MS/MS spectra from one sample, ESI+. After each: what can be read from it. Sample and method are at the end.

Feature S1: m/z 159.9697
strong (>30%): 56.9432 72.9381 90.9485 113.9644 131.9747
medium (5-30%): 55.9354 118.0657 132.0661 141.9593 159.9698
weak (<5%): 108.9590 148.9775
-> Reads as inorganic or metal-containing ion. Eluted at 3.5 min.

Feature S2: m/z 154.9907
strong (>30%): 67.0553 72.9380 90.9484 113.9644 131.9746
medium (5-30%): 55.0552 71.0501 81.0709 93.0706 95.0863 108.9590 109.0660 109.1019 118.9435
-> Likely iron adduct ion: FeC4H7N2O+. Eluted at 3.5 min.

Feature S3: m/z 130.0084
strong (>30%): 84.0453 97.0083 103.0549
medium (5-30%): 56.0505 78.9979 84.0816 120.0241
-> Likely aluminium adduct ion: AlC3H5NO3+. Eluted at 3.6 min.

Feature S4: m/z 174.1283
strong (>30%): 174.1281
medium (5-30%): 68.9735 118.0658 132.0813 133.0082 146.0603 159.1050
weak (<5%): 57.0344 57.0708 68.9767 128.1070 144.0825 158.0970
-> [M+H]+ of C12H15N; best candidate, uncertain: 2,2,4-Trimethyl-1,2-dihydroquinoline, CC1=CC(C)(C)Nc2ccccc21. Eluted at 3.6 min.
Peak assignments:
- 174.1281 = C12H16N+ (precursor)
- 159.1050 = C11H13N+•
- 158.0970 = C11H12N+ (loss of CH4)
- 144.0825 = C10H10N+ (loss of C2H6)
- 132.0813 = C9H10N+ (loss of C3H6)
- 118.0658 = C8H8N+ (loss of C4H8)
- 57.0708 = C4H9+ (loss of C8H7N)
Possible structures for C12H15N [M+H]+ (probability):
- 2,2,4-Trimethyl-1,2-dihydroquinoline, CC1=CC(C)(C)Nc2ccccc21: 67%
- something else: 33%

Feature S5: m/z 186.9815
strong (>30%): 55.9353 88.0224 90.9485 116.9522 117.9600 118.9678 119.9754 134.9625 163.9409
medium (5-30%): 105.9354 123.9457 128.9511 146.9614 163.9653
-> Reads as inorganic or metal-containing ion. Eluted at 3.6 min.

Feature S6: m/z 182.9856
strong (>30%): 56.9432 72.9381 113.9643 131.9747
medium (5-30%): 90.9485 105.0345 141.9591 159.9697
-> Reads as inorganic or metal-containing ion. Eluted at 3.6 min.

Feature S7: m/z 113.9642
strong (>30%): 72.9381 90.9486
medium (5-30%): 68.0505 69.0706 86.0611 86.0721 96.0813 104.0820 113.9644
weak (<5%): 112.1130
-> Likely iron adduct ion: FeC2H4NO+. Eluted at 3.6 min.

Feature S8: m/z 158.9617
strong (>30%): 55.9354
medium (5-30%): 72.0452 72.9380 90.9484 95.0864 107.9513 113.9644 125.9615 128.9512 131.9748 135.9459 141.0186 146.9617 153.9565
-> Likely iron adduct ion: FeC3H5NO3+. Eluted at 3.6 min.

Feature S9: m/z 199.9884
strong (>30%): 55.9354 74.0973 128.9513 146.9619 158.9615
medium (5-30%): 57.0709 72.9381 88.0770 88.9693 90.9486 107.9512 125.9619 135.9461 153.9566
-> Reads as inorganic or metal-containing ion. Eluted at 3.6 min.

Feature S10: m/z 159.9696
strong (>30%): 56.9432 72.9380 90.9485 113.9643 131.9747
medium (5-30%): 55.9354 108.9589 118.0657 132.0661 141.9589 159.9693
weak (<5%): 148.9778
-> Reads as inorganic or metal-containing ion. Eluted at 3.6 min.

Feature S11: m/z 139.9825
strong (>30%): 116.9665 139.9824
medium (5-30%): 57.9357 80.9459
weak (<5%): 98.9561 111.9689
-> Reads as inorganic or metal-containing ion. Eluted at 3.6 min.

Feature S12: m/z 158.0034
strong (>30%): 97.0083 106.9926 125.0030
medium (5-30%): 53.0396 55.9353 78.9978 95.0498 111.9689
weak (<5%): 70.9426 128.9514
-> Low-mass fragments fit 53.0396 C4H5+. No confident formula. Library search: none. Eluted at 3.6 min.

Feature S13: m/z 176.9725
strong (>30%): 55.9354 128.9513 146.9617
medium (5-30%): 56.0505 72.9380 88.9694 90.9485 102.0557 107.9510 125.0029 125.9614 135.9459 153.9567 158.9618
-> Reads as inorganic or metal-containing ion. Eluted at 3.6 min.

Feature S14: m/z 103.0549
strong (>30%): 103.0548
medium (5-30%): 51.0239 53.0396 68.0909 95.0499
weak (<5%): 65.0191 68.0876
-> Composition C8H7+; not identified further. A better scan would help confirm this. Eluted at 3.6 min.

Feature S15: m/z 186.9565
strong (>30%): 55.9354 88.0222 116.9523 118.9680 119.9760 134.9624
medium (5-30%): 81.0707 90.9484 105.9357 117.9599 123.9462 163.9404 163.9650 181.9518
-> Reads as inorganic or metal-containing ion. Eluted at 3.6 min.

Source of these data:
Source: Mus musculus domesticus
MS platform: Q Exactive
Material: serum
Data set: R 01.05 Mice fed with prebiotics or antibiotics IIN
